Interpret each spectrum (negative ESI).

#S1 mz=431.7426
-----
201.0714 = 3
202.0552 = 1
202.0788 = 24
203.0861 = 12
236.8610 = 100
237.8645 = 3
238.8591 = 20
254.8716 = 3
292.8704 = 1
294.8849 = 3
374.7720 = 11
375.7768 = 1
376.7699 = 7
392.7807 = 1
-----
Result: Likely inorganic or metal-containing ion. (p = 0.80). tR 7.3 min. Energy setting: 30.

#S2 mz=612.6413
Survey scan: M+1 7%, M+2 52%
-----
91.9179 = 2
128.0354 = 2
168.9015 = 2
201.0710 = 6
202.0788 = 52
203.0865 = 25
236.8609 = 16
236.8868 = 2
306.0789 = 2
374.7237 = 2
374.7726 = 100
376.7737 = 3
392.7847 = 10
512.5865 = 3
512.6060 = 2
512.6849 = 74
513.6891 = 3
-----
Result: Likely inorganic or metal-containing ion. (p = 0.80). tR 7.3 min. Energy setting: 30.

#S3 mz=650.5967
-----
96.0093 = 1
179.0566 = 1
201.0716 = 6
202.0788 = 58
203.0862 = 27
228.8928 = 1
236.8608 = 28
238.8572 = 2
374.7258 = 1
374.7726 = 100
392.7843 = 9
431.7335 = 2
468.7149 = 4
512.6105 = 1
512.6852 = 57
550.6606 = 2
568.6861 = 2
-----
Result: Likely inorganic or metal-containing ion. (p = 0.80). tR 7.3 min. Energy setting: 30.

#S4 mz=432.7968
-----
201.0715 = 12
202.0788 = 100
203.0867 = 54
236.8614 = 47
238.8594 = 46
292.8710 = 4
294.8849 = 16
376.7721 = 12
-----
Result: Likely inorganic or metal-containing ion. (p = 0.80) The spectrum may be mixed. tR 7.3 min. Energy setting: 30.

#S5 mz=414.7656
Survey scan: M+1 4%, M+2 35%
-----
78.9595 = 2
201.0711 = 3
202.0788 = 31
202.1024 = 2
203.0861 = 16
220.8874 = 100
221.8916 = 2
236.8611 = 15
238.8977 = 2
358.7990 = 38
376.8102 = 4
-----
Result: Likely inorganic or metal-containing ion. (p = 0.80). tR 7.4 min. Energy setting: 30.

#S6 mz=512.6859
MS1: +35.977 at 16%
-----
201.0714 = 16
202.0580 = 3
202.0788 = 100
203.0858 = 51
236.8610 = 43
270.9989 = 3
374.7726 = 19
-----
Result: Likely inorganic or metal-containing ion. (p = 0.80). tR 7.4 min. Energy setting: 30.

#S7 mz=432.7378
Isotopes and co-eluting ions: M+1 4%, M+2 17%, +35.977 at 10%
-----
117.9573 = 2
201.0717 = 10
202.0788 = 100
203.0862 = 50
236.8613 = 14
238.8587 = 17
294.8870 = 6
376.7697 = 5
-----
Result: Likely inorganic or metal-containing ion. (p = 0.80). tR 7.4 min. Energy setting: 30.

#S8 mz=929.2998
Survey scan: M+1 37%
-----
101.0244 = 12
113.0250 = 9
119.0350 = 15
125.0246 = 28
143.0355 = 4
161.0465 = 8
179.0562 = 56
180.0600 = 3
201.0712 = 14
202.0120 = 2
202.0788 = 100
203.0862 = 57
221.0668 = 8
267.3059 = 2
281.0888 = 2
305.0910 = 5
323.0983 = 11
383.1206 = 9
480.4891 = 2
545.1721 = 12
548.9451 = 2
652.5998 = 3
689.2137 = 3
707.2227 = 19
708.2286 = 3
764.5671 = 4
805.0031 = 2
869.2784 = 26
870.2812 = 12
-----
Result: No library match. No formula scored well. Mass differences fit C2H4O2 to 869.2784. tR 7.4 min. Energy setting: 30.

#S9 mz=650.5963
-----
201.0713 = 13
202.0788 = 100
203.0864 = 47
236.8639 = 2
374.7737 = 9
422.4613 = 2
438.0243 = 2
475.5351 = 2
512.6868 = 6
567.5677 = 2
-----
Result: Likely inorganic or metal-containing ion. A better scan would help confirm this. (p = 0.78). tR 7.4 min. Energy setting: 30.

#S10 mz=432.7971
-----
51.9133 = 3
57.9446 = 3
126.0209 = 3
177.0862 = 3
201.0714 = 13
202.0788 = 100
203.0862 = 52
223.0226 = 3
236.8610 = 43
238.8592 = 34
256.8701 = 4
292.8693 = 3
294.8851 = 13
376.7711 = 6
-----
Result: Likely inorganic or metal-containing ion. (p = 0.80) The spectrum may be mixed. tR 7.4 min. Energy setting: 30.

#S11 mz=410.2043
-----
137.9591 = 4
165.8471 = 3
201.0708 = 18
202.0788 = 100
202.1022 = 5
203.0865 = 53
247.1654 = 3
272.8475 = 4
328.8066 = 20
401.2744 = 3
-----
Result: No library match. No formula scored well. The spectrum may be mixed. tR 7.4 min. Energy setting: 30.

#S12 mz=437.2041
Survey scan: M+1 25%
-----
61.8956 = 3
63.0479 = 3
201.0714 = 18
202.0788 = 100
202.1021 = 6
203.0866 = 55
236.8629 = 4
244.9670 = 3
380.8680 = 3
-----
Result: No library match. Formula candidates: C20H29N4O7- 0.25. tR 7.4 min. Energy setting: 30.

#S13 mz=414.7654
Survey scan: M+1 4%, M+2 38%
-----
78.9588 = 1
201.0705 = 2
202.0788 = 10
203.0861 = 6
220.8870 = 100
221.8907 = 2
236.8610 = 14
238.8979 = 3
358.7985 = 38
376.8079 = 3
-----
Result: Likely inorganic or metal-containing ion. (p = 0.80). tR 7.5 min. Energy setting: 30.

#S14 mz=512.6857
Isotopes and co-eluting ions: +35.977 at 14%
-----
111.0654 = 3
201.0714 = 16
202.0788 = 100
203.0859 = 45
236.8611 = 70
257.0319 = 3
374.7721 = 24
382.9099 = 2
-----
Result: Likely inorganic or metal-containing ion. (p = 0.80). tR 7.5 min. Energy setting: 30.

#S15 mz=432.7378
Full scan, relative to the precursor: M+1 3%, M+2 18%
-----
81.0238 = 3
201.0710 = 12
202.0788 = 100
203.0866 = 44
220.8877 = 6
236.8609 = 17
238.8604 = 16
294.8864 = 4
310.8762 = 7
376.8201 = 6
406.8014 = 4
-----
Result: Likely inorganic or metal-containing ion. (p = 0.80). tR 7.5 min. Energy setting: 30.

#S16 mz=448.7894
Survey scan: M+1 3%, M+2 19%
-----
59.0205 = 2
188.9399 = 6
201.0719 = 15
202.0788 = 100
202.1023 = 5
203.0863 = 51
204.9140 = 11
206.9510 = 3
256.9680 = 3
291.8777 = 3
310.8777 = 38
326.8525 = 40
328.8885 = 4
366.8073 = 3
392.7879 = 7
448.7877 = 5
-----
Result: Likely inorganic or metal-containing ion. (p = 0.80). tR 7.5 min. Energy setting: 30.

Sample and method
Instrument: Thermo Orbitrap Exploris 120
Run type: pooled QC
Sample: material: Tumor cells; chromatography: HILIC; ACQUITY UPLC BEH Amide (150 x 2.1 mm, 1.7 μm)
Project: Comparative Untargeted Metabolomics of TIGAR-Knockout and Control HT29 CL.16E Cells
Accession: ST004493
